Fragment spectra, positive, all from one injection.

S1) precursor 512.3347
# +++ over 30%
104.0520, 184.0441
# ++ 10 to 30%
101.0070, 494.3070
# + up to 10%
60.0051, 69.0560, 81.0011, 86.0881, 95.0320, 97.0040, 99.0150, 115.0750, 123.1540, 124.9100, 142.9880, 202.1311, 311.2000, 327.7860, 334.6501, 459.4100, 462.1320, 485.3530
Best ion formula, uncertain: C24H51NO8P+. Elutes at 593 s.

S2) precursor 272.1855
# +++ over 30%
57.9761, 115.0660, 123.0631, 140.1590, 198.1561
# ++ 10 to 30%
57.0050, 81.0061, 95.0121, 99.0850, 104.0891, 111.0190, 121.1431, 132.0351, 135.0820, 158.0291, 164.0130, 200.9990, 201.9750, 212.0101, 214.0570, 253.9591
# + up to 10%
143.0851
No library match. No formula scored well. Elutes at 593 s.

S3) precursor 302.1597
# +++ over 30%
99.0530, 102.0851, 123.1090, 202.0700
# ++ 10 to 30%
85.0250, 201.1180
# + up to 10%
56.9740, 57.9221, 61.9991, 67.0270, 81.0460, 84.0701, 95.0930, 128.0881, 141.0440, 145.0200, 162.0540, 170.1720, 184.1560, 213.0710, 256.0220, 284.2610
Composition C14H24NO6+; not identified further. A better scan would help confirm this. Some main peaks are unassigned, so the spectrum may be mixed. Elutes at 594 s.

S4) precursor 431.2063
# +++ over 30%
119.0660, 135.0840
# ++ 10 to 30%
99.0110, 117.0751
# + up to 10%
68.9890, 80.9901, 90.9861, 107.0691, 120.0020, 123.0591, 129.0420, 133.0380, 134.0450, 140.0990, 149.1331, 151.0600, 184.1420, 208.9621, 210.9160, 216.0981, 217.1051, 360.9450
Composition C24H31O7+; not identified further. A better scan would help confirm this. Some main peaks are unassigned, so the spectrum may be mixed. Elutes at 594 s.

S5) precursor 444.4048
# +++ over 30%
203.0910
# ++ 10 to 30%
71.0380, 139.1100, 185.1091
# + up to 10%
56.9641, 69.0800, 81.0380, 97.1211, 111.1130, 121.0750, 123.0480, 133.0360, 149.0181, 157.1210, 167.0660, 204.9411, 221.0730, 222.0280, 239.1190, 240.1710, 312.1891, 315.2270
Best ion formula, uncertain: C26H54NO4+. A better scan would help confirm this. Some main peaks are unassigned, so the spectrum may be mixed. Elutes at 594 s.

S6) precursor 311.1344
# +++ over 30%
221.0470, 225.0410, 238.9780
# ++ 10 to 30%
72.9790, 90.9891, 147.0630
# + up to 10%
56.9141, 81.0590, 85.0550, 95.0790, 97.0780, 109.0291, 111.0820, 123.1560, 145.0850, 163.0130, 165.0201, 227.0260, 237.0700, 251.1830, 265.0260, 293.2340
Likely siloxane background ion. A better scan would help confirm this. Estimated probability 0.93. Elutes at 594 s.

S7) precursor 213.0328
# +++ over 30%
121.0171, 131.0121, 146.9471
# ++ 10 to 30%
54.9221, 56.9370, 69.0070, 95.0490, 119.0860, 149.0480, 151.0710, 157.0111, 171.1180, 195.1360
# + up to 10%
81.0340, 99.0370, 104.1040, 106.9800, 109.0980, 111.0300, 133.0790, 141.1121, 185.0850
Composition C8H9N2O3S+; not identified further. A better scan would help confirm this. Elutes at 594 s.

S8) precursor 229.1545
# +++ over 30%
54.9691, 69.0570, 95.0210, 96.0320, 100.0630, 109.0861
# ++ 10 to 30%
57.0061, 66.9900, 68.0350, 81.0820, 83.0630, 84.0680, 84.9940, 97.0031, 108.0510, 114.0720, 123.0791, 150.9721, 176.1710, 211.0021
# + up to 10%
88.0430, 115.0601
Best ion formula, uncertain: C11H21N2O3+. A better scan would help confirm this. Elutes at 594 s.

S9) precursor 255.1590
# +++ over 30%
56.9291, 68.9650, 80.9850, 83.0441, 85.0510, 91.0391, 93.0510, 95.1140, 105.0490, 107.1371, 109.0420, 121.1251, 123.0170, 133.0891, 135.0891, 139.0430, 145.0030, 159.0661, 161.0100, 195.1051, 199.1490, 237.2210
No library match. No formula scored well. Elutes at 594 s.

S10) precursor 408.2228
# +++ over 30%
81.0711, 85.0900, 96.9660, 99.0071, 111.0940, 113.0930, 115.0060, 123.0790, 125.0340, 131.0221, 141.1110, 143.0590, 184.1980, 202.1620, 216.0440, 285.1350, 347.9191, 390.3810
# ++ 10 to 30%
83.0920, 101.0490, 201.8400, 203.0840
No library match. No formula scored well. Elutes at 594 s.

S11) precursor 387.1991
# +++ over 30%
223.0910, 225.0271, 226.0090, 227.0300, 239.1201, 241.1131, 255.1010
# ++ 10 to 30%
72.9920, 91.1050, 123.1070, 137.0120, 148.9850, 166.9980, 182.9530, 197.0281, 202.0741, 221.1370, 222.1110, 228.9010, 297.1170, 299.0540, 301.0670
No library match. No formula scored well. Elutes at 595 s.

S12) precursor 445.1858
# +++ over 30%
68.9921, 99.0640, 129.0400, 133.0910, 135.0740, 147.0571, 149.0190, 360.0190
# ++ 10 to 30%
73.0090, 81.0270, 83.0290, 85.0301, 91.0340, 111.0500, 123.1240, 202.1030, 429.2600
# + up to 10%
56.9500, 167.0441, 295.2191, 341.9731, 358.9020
Likely siloxane background ion. A better scan would help confirm this. Estimated probability 0.93. Elutes at 595 s.

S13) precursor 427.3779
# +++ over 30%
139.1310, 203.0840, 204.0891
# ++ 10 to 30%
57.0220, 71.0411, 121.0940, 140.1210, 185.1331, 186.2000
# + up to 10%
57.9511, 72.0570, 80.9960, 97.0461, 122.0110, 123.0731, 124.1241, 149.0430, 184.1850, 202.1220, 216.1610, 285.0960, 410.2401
Composition C26H51O4+; not identified further. A better scan would help confirm this. Some main peaks are unassigned, so the spectrum may be mixed. Elutes at 595 s.

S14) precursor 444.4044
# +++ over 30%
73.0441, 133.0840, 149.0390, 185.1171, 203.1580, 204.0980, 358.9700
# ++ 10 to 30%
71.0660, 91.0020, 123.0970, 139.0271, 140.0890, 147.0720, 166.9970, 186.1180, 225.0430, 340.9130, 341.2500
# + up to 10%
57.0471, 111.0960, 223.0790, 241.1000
Best ion formula, uncertain: C26H54NO4+. Some main peaks are unassigned, so the spectrum may be mixed. Elutes at 595 s.

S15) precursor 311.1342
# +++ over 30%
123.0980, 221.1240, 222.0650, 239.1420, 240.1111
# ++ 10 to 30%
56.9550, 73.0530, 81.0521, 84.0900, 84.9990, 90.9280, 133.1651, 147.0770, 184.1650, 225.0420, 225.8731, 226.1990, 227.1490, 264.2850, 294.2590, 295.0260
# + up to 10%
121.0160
Likely siloxane background ion. A better scan would help confirm this. Estimated probability 0.93. Elutes at 596 s.

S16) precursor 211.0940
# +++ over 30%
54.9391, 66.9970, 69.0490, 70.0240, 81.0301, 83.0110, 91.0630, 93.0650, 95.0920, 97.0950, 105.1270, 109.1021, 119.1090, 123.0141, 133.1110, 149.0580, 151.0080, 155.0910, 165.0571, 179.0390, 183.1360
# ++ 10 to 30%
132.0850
Composition C9H16NaO4+; not identified further. A better scan would help confirm this. Elutes at 596 s.

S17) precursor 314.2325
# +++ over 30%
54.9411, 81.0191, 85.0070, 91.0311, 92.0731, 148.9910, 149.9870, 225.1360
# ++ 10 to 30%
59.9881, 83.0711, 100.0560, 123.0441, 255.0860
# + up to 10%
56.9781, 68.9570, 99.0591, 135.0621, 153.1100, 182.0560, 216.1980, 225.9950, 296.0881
Best ion formula, uncertain: C17H32NO4+. Some main peaks are unassigned, so the spectrum may be mixed. Elutes at 596 s.

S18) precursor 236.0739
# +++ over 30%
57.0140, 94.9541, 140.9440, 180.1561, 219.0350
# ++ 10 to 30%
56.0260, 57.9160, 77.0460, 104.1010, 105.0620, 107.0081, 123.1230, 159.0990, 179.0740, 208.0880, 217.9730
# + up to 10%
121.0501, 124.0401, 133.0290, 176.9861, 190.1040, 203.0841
Best ion formula, uncertain: C12H14NO2S+. Elutes at 596 s.

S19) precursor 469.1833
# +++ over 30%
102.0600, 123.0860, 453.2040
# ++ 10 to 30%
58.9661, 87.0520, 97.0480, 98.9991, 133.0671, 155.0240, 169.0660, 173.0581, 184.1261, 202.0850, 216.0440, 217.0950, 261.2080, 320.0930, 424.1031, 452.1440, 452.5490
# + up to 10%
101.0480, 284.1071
Best ion formula, uncertain: C24H30NaO8+. A better scan would help confirm this. Some main peaks are unassigned, so the spectrum may be mixed. Elutes at 596 s.

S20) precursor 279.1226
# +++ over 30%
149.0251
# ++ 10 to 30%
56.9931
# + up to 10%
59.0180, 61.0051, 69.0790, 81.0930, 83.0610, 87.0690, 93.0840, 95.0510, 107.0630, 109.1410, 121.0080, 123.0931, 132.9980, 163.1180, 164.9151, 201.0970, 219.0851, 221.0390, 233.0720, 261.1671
Best ion formula, uncertain: C15H19O5+. Some main peaks are unassigned, so the spectrum may be mixed. Elutes at 596 s.

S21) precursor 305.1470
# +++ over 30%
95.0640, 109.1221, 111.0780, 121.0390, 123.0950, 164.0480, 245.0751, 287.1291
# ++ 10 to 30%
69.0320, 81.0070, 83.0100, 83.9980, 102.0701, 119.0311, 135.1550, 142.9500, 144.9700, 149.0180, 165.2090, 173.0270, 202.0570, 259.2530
Composition C14H22N2NaO4+; not identified further. A better scan would help confirm this. Elutes at 596 s.

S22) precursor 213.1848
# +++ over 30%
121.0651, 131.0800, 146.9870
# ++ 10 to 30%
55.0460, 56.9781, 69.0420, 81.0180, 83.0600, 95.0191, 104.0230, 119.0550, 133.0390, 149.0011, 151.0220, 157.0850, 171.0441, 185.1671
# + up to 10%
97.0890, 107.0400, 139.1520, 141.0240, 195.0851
Best ion formula, uncertain: C13H25O2+. Elutes at 597 s.

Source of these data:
Sample origin: Homo sapiens
MS platform: Orbitrap Eclipse
Preparation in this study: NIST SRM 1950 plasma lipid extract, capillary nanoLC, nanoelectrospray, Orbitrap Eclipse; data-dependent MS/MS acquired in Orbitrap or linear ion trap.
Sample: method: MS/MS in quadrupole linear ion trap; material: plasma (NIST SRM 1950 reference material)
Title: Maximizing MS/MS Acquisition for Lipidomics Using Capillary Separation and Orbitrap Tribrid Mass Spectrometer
